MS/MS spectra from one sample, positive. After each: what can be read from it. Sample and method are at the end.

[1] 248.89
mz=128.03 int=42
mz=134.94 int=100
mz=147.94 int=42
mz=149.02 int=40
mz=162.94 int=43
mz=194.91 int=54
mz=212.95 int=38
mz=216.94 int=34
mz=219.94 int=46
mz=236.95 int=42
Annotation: Likely inorganic or metal-containing ion. It comes off at 1.5 min.

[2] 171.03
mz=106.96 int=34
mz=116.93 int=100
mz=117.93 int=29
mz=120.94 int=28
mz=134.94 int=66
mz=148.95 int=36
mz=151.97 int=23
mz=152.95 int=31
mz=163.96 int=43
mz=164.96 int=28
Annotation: Likely inorganic or metal-containing ion. It comes off at 1.5 min.

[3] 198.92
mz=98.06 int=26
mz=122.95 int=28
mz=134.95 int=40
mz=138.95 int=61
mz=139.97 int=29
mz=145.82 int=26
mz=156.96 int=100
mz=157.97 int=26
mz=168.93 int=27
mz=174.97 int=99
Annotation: Likely inorganic or metal-containing ion. It comes off at 1.5 min.

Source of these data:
Organism listed for the study: Bryozoans and Tunicates
Acquired on: maXis
Study design: Benthic interaction samples (mostly bryozoans and tunicates) were collected from ARMS plates in Moorea.
Preparation in this study: Extracted with ethyl acetate and methanol; UPLC-MS/MS on a Bruker maXis qTOF.
Sample: extract: ethyl acetate and methanol; method: UPLC-MS/MS qTOF maXis; setting: ARMS plates, Moorea, Pacific Ocean
Project: Moorea Interactions 2014 UPLC-MS/MS qTOF Maxis
